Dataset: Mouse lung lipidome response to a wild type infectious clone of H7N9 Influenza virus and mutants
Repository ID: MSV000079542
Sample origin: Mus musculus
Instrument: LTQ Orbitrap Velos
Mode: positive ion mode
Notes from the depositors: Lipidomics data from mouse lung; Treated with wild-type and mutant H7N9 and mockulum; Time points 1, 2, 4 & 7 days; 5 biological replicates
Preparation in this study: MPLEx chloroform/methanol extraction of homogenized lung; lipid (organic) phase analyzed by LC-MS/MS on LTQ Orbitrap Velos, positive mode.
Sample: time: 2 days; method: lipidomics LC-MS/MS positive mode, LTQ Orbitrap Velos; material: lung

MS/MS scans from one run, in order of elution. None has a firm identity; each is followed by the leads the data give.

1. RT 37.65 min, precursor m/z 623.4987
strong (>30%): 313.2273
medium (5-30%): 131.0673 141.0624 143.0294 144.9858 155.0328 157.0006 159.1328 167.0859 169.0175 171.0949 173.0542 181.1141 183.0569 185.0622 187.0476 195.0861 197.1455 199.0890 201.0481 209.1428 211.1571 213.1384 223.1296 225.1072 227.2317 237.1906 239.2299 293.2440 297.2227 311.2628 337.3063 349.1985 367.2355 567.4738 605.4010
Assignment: Composition C41H67O4+; not identified further. A better scan would help confirm this. Much of the strong signal is not assigned to this ion.

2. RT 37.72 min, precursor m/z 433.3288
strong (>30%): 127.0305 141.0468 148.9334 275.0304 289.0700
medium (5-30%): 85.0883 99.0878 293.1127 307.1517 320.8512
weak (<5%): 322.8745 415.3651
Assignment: Best ion formula, uncertain: C27H45O4+. This ion alone may not settle the call. Much of the strong signal is not assigned to this ion.

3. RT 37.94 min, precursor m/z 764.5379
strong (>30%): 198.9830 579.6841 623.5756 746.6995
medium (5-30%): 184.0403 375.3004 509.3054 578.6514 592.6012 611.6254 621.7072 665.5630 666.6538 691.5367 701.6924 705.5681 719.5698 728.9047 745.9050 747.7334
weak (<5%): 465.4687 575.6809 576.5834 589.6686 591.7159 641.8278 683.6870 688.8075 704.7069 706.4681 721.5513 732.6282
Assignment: Best ion formula, uncertain: C40H79NO10P+. Much of the strong signal is not assigned to this ion.

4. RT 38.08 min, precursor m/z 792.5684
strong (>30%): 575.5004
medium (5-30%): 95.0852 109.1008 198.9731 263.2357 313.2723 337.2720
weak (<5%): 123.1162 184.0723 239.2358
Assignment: Best ion formula, uncertain: C42H83NO10P+. Confidence 0.62.
Peaks: 575.5004 = C37H67O4+ | 337.2720 = C21H37O3+ | 313.2723 = C19H37O3+ | 263.2357 = C18H31O+ | 239.2358 = C16H31O+ | 123.1162 = C9H15+ | 109.1008 = C8H13+ | 95.0852 = C7H11+

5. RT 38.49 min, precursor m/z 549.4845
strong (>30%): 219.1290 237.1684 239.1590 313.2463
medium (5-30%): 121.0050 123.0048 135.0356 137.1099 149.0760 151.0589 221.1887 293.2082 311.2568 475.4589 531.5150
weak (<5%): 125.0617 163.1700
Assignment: Composition C35H65O4+; not identified further. A better scan would help confirm this. Much of the strong signal is not assigned to this ion.

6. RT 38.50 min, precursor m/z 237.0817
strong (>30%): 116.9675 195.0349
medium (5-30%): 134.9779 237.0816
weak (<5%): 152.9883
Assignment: Reads as calcium adduct ion (CaC8H21O3S+). Confidence 0.93.

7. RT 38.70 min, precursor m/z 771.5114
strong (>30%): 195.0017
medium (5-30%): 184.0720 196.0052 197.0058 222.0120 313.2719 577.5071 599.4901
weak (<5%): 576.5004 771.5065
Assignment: Best ion formula, uncertain: C40H77NaO10P+.
Peaks: 771.5065 = C40H77NaO10P+ (precursor) | 313.2719 = C19H37O3+ | 195.0017 = C3H9NaO6P+

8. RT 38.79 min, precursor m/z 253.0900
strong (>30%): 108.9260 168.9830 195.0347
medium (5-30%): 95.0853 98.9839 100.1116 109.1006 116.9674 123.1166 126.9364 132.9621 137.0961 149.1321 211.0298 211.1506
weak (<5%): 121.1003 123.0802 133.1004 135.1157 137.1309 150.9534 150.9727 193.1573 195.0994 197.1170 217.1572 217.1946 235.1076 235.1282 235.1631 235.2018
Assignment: Fragments with one fitting formula: 149.1321 C11H17+, 137.0961 C9H13O+, 123.1166 C9H15+, 109.1006 C8H13+, 95.0853 C7H11+.

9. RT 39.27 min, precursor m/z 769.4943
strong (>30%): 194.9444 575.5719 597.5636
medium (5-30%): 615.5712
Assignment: Best ion formula, uncertain: C40H75NaO10P+. A better scan would help confirm this.

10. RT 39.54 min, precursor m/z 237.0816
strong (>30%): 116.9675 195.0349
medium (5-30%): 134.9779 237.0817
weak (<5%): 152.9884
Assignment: Reads as calcium adduct ion (CaC8H21O3S+). Confidence 0.93.

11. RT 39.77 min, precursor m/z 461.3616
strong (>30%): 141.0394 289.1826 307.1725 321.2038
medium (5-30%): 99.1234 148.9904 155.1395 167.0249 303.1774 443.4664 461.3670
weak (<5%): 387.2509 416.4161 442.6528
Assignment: Best ion formula, uncertain: C29H49O4+. A better scan would help confirm this. Much of the strong signal is not assigned to this ion.

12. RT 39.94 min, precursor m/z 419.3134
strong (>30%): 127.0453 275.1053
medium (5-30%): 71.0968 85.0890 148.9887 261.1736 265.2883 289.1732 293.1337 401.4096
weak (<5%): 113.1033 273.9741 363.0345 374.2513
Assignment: Composition C26H43O4+; not identified further. A better scan would help confirm this. Much of the strong signal is not assigned to this ion.

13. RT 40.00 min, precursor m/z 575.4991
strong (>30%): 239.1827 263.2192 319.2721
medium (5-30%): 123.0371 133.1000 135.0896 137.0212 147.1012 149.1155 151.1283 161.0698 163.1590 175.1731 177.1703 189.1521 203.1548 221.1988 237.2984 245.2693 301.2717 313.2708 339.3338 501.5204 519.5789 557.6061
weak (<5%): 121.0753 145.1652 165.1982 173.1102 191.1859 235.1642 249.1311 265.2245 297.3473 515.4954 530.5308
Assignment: Composition C37H67O4+; not identified further. A better scan would help confirm this.

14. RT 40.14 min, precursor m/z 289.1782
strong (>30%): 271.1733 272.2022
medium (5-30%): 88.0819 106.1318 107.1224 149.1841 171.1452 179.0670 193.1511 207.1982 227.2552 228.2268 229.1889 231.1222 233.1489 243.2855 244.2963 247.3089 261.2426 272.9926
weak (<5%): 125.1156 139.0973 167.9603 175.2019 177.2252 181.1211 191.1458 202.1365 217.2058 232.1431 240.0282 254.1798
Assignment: Best ion formula, uncertain: C18H25O3+. Much of the strong signal is not assigned to this ion.

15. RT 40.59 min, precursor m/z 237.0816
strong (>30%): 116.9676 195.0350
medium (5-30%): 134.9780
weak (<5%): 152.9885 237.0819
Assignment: Reads as calcium adduct ion (CaC8H21O3S+). Confidence 0.93.

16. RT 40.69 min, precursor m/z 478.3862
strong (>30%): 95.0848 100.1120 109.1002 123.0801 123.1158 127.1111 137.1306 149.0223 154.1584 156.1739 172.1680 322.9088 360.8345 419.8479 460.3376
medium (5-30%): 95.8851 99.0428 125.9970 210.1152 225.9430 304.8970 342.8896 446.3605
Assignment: Best ion formula, uncertain: C29H52NO4+. A better scan would help confirm this. Confidence 0.74.
Peaks: 446.3605 = C28H48NO3+ (CH4O lost) | 172.1680 = C10H22NO+ | 156.1739 = C10H22N+ | 154.1584 = C10H20N+ | 149.0223 = C8H5O3+ | 127.1111 = C8H15O+ | 123.1158 = C9H15+ | 123.0801 = C8H11O+ | 109.1002 = C8H13+ | 100.1120 = C6H14N+ | 99.0428 = C5H7O2+ | 95.0848 = C7H11+
